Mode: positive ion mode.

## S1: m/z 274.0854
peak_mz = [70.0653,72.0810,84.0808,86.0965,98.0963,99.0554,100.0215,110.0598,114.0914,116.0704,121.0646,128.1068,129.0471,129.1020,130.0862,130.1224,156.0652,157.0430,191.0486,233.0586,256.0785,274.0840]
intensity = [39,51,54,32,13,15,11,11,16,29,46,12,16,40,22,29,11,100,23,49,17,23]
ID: Ion formula probably C18H12NO2+. A better scan would help confirm this. Eluted at 51 s.

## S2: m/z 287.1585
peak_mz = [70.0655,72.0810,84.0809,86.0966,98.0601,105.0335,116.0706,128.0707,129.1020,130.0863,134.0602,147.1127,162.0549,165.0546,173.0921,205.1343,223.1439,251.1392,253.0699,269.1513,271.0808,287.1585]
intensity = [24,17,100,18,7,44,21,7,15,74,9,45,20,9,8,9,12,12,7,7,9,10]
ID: C13H23N2O5+; most likely C13H22N2O5 as [M+H]+. No structure assigned. Eluted at 51 s.
Peaks: 70.0655: C4H8N+; 72.0810: C4H10N+; 84.0809: C5H10N+; 86.0966: C5H12N+; 98.0601: C5H8NO+; 105.0335: C7H5O+; 116.0706: C5H10NO2+; 128.0707: C6H10NO2+; 129.1020: C6H13N2O+; 130.0863: C6H12NO2+; 134.0602: C8H8NO+; 147.1127: C6H15N2O2+; 173.0921: C7H13N2O3+; 205.1343: C12H17N2O+ loss of CH6O4; 223.1439: C12H19N2O2+ loss of CH2O2 + H2O; 251.1392: C13H19N2O3+ loss of 2 H2O; 269.1513: C13H21N2O4+ loss of H2O; 287.1585: C13H23N2O5+ (precursor)

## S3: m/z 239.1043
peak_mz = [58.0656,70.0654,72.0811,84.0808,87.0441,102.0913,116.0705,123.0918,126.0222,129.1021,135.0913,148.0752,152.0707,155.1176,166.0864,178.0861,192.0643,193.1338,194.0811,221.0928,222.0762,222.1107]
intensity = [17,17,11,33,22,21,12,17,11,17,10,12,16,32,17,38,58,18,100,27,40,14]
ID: Reads as calcium adduct ion (CaC7H21NO5+). Eluted at 51 s.

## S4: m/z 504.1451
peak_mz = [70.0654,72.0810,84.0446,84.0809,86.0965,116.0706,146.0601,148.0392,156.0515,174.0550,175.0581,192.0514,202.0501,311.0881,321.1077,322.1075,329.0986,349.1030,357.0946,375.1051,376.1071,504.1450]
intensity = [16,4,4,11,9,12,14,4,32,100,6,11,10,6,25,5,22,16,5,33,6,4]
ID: Ion formula probably C20H22N7O9+. Eluted at 52 s.
Peaks: 70.0654: C4H8N+; 72.0810: C4H10N+; 84.0446: C4H6NO+; 84.0809: C5H10N+; 86.0965: C5H12N+; 116.0706: C5H10NO2+; 146.0601: C9H8NO+; 148.0392: C8H6NO2+; 174.0550: C10H8NO2+; 202.0501: C11H8NO3+; 375.1051: C15H15N6O6+; 504.1450: C20H22N7O9+ (precursor)

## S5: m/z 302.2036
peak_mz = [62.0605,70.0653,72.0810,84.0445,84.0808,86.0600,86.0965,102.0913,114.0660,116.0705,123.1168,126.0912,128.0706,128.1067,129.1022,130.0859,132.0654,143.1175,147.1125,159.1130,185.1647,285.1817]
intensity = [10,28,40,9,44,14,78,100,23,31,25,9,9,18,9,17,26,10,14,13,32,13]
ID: Small ions: 86.0965 C5H12N+, 86.0600 C4H8NO+, 84.0808 C5H10N+, 84.0445 C4H6NO+, 72.0810 C4H10N+, 70.0653 C4H8N+, 62.0605 C2H8NO+. Possible markers: 86.0965 (leucine or isoleucine immonium), 84.0808 (lysine or pipecolate immonium), 70.0653 (proline immonium). Eluted at 52 s.

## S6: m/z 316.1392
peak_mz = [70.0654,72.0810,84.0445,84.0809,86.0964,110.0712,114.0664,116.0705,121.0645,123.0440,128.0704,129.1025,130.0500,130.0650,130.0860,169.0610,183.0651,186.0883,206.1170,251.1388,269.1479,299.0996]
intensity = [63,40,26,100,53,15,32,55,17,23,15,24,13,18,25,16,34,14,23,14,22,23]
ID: Small ions: 130.0650 C9H8N+, 130.0500 C5H8NO3+, 116.0705 C5H10NO2+, 86.0964 C5H12N+, 84.0809 C5H10N+, 84.0445 C4H6NO+, 72.0810 C4H10N+, 70.0654 C4H8N+. Possible markers: 130.0650 (indole methylene), 86.0964 (leucine or isoleucine immonium), 84.0809 (lysine or pipecolate immonium). Eluted at 52 s.

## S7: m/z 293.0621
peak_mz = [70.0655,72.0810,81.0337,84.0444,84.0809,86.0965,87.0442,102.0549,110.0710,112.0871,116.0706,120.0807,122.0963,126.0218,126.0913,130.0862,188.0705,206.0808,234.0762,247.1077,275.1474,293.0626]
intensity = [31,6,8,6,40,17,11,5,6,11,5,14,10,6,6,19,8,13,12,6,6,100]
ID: Small ions: 116.0706 C5H10NO2+, 102.0549 C4H8NO2+, 87.0442 C4H7O2+, 86.0965 C5H12N+, 84.0809 C5H10N+, 84.0444 C4H6NO+, 72.0810 C4H10N+, 70.0655 C4H8N+. Possible markers: 86.0965 (leucine or isoleucine immonium), 84.0809 (lysine or pipecolate immonium), 70.0655 (proline immonium). Eluted at 52 s.

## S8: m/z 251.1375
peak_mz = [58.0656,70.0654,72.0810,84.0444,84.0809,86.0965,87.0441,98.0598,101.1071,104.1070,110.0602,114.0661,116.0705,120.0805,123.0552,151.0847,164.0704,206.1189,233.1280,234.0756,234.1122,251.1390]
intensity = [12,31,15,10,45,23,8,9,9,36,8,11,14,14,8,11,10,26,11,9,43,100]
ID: Tentative formulas, best first: C13H19N2O3+, score 0.88. If right, neutral C13H18N2O3, [M+H]+. Under C13H19N2O3+: fragment formulas: 234.1122 C13H16NO3+, 233.1280 C13H17N2O2+, 206.1189 C12H16NO2+, 164.0704 C9H10NO2+, 123.0552 C6H7N2O+, 120.0805 C8H10N+, 116.0705 C5H10NO2+, 110.0602 C6H8NO+, 104.1070 C5H14NO+, 101.1071 C5H13N2+, 98.0598 C5H8NO+, 87.0441 C4H7O2+, 86.0965 C5H12N+, 84.0809 C5H10N+, 84.0444 C4H6NO+, 72.0810 C4H10N+, 70.0654 C4H8N+, 58.0656 C3H8N+. Neutral losses: NH3 to 234.1122, H2O to 233.1280. Eluted at 52 s.

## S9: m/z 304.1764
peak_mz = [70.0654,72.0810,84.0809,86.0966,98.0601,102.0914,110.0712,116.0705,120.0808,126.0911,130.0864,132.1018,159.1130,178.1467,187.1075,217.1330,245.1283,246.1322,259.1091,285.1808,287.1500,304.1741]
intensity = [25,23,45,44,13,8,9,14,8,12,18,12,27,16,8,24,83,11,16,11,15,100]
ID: C15H22N5O2+; most likely C15H21N5O2 as [M+H]+. No structure assigned. Eluted at 53 s.
Peaks: 70.0654: C4H8N+; 72.0810: C4H10N+; 84.0809: C5H10N+; 86.0966: C5H12N+; 98.0601: C5H8NO+; 102.0914: C5H12NO+; 110.0712: C5H8N3+; 116.0705: C5H10NO2+; 120.0808: C8H10N+; 126.0911: C7H12NO+; 130.0864: C6H12NO2+; 132.1018: C6H14NO2+; 159.1130: C7H15N2O2+; 217.1330: C13H17N2O+ loss of C2H5N3O; 245.1283: C14H17N2O2+ loss of CH5N3; 287.1500: C15H19N4O2+ loss of NH3; 304.1741: C15H22N5O2+ (precursor)
Ranked candidates for C15H21N5O2 [M+H]+: N=C(N)NCCCC1NC(=O)C(Cc2ccccc2)NC1=O 48%; not listed 52%

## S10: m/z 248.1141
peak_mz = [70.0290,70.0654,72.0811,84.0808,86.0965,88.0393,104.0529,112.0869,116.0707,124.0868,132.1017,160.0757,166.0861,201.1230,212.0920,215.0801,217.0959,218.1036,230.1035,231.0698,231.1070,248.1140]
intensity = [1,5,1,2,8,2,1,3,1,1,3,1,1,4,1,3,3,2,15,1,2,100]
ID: Ion formula probably C10H18NO6+. A better scan would help confirm this. Eluted at 53 s.
Peaks: 70.0290: C3H4NO+; 70.0654: C4H8N+; 72.0811: C4H10N+; 84.0808: C5H10N+; 86.0965: C5H12N+; 88.0393: C3H6NO2+; 116.0707: C5H10NO2+; 132.1017: C6H14NO2+; 166.0861: C9H12NO2+ loss of CH6O4; 212.0920: C10H14NO4+ loss of 2 H2O; 218.1036: C9H16NO5+ loss of CH2O; 230.1035: C10H16NO5+ loss of H2O; 248.1140: C10H18NO6+ (precursor)
Ranked candidates for C10H17NO6 [M+H]+: O=C(O)C1CCCN1C1OCC(O)C(O)C1O 7%; O=C(O)C1CCCN1C1OC(CO)C(O)C1O (in silico) 5%; O=C(OC1C(CO)OC(O)C1O)C1CCCN1 3%; not listed 85%

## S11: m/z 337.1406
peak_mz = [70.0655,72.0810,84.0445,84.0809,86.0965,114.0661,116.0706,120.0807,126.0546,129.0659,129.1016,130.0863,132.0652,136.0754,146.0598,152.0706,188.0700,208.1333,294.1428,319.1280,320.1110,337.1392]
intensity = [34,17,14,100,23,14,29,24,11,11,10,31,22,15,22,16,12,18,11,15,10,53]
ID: Ion formula probably C16H21N2O6+. This ion alone may not settle the call. Eluted at 54 s.
Peaks: 70.0655: C4H8N+; 72.0810: C4H10N+; 84.0445: C4H6NO+; 84.0809: C5H10N+; 86.0965: C5H12N+; 116.0706: C5H10NO2+; 120.0807: C8H10N+; 126.0546: C6H8NO2+; 129.0659: C5H9N2O2+; 129.1016: C6H13N2O+; 130.0863: C6H12NO2+; 132.0652: C5H10NO3+; 136.0754: C8H10NO+; 146.0598: C9H8NO+; 152.0706: C8H10NO2+; 188.0700: C11H10NO2+; 208.1333: C12H18NO2+; 319.1280: C16H19N2O5+ loss of H2O; 320.1110: C16H18NO6+ loss of NH3; 337.1392: C16H21N2O6+ (precursor)

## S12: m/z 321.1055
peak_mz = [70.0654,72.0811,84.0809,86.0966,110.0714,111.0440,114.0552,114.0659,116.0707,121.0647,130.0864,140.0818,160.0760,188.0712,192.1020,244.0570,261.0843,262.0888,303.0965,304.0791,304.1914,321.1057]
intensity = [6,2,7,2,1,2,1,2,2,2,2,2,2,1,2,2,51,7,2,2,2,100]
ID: Ion formula probably C13H18N2NaO6+. This ion alone may not settle the call. Eluted at 54 s.
Peaks: 70.0654: C4H8N+; 72.0811: C4H10N+; 84.0809: C5H10N+; 86.0966: C5H12N+; 116.0707: C5H10NO2+; 160.0760: C10H10NO+; 261.0843: C11H14N2NaO4+ loss of C2H4O2; 321.1057: C13H18N2NaO6+ (precursor)

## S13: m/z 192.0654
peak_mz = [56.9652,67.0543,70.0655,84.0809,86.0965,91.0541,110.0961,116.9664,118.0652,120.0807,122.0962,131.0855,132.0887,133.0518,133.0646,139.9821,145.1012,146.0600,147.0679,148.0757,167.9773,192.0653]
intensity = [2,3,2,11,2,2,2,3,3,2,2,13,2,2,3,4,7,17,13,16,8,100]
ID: C10H10NO3+; most likely C10H9NO3 as [M+H]+. No structure assigned. Eluted at 55 s.

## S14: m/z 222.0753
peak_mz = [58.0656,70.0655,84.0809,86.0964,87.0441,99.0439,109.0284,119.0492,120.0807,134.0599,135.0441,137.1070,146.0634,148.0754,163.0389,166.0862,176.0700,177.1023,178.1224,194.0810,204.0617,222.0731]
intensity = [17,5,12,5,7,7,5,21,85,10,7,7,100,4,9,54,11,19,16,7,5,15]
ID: Ion formula C11H12NO4+; adduct and structure open. Likely class: Carboxylic acids and derivatives. Eluted at 56 s.
Peaks: 58.0656: C3H8N+; 70.0655: C4H8N+; 87.0441: C4H7O2+; 99.0439: C5H7O2+; 109.0284: C6H5O2+; 119.0492: C8H7O+; 120.0807: C8H10N+; 134.0599: C8H8NO+ loss of C3H4O3; 135.0441: C8H7O2+ loss of C3H5NO2; 148.0754: C9H10NO+ loss of C2H2O3; 163.0389: C9H7O3+ loss of C2H5NO; 166.0862: C9H12NO2+ loss of C2O2; 176.0700: C10H10NO2+ loss of CH2O2; 194.0810: C10H12NO3+ loss of CO

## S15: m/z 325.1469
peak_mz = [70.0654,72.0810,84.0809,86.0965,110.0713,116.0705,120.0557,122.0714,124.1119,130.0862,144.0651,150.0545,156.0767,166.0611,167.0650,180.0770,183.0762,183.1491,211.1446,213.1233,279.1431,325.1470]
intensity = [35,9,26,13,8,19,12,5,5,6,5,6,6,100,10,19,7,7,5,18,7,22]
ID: Small ions: 124.1119 C8H14N+, 116.0705 C5H10NO2+, 86.0965 C5H12N+, 84.0809 C5H10N+, 72.0810 C4H10N+, 70.0654 C4H8N+. Possible markers: 84.0809 (lysine or pipecolate immonium), 70.0654 (proline immonium). Eluted at 56 s.

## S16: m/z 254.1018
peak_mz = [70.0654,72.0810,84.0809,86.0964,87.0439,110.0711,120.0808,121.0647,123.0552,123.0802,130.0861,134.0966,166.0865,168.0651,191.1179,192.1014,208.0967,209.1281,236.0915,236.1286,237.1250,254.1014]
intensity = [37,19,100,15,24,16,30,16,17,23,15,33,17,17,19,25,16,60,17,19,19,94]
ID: Ion formula probably C12H16NO5+. Eluted at 57 s.
Peaks: 70.0654: C4H8N+; 72.0810: C4H10N+; 84.0809: C5H10N+; 86.0964: C5H12N+; 87.0439: C4H7O2+; 120.0808: C8H10N+; 121.0647: C8H9O+; 123.0802: C8H11O+; 130.0861: C6H12NO2+; 134.0966: C9H12N+; 166.0865: C9H12NO2+ loss of C3H4O3; 168.0651: C8H10NO3+ loss of C4H6O2; 192.1014: C11H14NO2+ loss of CH2O3; 208.0967: C11H14NO3+ loss of CH2O2; 236.0915: C12H14NO4+ loss of H2O; 254.1014: C12H16NO5+ (precursor)

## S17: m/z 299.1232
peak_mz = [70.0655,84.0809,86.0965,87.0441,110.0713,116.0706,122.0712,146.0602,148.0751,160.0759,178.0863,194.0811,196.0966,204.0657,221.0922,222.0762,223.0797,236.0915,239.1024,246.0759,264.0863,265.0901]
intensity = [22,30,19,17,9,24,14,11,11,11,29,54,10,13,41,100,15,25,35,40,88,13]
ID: Ion formula probably C13H19N2O6+. Eluted at 57 s.
Peaks: 70.0655: C4H8N+; 84.0809: C5H10N+; 86.0965: C5H12N+; 87.0441: C4H7O2+; 116.0706: C5H10NO2+; 146.0602: C9H8NO+; 148.0751: C9H10NO+; 160.0759: C10H10NO+; 178.0863: C10H12NO2+; 194.0811: C10H12NO3+; 196.0966: C10H14NO3+; 204.0657: C11H10NO3+ loss of C2H9NO3; 221.0922: C11H13N2O3+ loss of C2H6O3; 222.0762: C11H12NO4+ loss of C2H7NO2; 236.0915: C12H14NO4+ loss of CH5NO2; 239.1024: C11H15N2O4+ loss of C2H4O2; 246.0759: C13H12NO4+ loss of 2 H2O + NH3; 264.0863: C13H14NO5+ loss of H2O + NH3
Ranked candidates for C13H15NO6 [M+NH4]+: O=C(O)CCc1cc(O)c2n(c1=O)C(C(=O)O)CCC2 16%; not listed 84%

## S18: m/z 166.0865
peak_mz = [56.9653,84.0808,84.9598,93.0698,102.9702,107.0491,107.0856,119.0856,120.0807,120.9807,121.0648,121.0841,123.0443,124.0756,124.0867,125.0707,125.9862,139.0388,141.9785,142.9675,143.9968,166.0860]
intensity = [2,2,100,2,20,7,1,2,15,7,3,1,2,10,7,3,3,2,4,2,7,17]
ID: Ion formula C9H12NO2+; adduct and structure open. Possibly formed in the source. Much of the strong signal is not assigned to this ion. Eluted at 57 s.

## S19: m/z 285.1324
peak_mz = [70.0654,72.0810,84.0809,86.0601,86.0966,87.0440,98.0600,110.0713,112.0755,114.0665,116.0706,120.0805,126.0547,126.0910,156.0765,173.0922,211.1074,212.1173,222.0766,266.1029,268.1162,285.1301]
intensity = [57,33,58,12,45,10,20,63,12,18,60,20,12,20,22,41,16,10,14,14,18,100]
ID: Small ions: 120.0805 C8H10N+, 116.0706 C5H10NO2+, 87.0440 C4H7O2+, 86.0966 C5H12N+, 86.0601 C4H8NO+, 84.0809 C5H10N+, 72.0810 C4H10N+, 70.0654 C4H8N+. Possible markers: 120.0805 (phenylalanine immonium), 86.0966 (leucine or isoleucine immonium), 84.0809 (lysine or pipecolate immonium). Eluted at 58 s.

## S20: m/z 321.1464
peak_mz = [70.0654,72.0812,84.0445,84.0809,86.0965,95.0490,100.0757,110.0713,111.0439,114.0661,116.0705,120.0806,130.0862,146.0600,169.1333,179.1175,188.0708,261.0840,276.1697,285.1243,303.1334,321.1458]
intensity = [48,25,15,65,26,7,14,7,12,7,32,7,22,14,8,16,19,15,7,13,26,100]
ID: Ion formula probably C16H21N2O5+. The call may need more than this one scan. Eluted at 59 s.
Peaks: 70.0654: C4H8N+; 72.0812: C4H10N+; 84.0445: C4H6NO+; 84.0809: C5H10N+; 86.0965: C5H12N+; 95.0490: C6H7O+; 100.0757: C5H10NO+; 111.0439: C6H7O2+; 116.0705: C5H10NO2+; 120.0806: C8H10N+; 130.0862: C6H12NO2+; 146.0600: C9H8NO+; 169.1333: C9H17N2O+; 179.1175: C10H15N2O+; 188.0708: C11H10NO2+; 285.1243: C16H17N2O3+ loss of 2 H2O; 303.1334: C16H19N2O4+ loss of H2O; 321.1458: C16H21N2O5+ (precursor)

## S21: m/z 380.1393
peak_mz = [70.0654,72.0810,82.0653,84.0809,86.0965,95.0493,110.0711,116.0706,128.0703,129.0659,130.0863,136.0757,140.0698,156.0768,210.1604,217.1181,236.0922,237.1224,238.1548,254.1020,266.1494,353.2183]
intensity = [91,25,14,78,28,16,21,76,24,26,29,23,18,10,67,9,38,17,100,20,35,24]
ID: Ion formula probably C15H23N3NaO7+. This ion alone may not settle the call. Eluted at 59 s.
Peaks: 70.0654: C4H8N+; 72.0810: C4H10N+; 82.0653: C5H8N+; 84.0809: C5H10N+; 86.0965: C5H12N+; 95.0493: C6H7O+; 110.0711: C5H8N3+; 116.0706: C5H10NO2+; 128.0703: C6H10NO2+; 129.0659: C5H9N2O2+; 130.0863: C6H12NO2+; 136.0757: C8H10NO+; 140.0698: C7H10NO2+; 156.0768: C6H10N3O2+; 210.1604: C11H20N3O+; 236.0922: C12H14NO4+; 238.1548: C12H20N3O2+

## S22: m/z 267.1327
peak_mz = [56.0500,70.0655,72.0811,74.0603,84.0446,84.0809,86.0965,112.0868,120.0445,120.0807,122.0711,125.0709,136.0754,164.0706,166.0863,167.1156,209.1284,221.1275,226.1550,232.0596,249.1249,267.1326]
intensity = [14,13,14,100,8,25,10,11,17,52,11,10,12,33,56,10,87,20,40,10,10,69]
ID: [M+H]+ of C13H18N2O4; a weak lead is H-Thr-Phe-OH, CC(O)C(N)C(=O)NC(Cc1ccccc1)C(=O)O or something close to it. Eluted at 60 s.
Peaks: 56.0500: C3H6N+; 70.0655: C4H8N+; 72.0811: C4H10N+; 74.0603: C3H8NO+; 84.0446: C4H6NO+; 84.0809: C5H10N+; 86.0965: C5H12N+; 120.0445: C7H6NO+; 120.0807: C8H10N+; 125.0709: C6H9N2O+; 136.0754: C8H10NO+; 164.0706: C9H10NO2+; 166.0863: C9H12NO2+; 209.1284: C11H17N2O2+ loss of C2H2O2; 221.1275: C12H17N2O2+ loss of CH2O2; 249.1249: C13H17N2O3+ loss of H2O; 267.1326: C13H19N2O4+ (precursor)
Ranked candidates for C13H18N2O4 [M+H]+: H-Thr-Phe-OH, CC(O)C(N)C(=O)NC(Cc1ccccc1)C(=O)O 53%; not listed 47%

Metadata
Species: Mus musculus
Acquired on: Q Exactive
Study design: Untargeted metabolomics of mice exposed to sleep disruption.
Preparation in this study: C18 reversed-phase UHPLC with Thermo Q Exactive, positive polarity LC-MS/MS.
Strain: C57BL/6N
Method: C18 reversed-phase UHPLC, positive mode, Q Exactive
Treatment: sleep disruption (group not specified)
Project: ONR MouseStudy
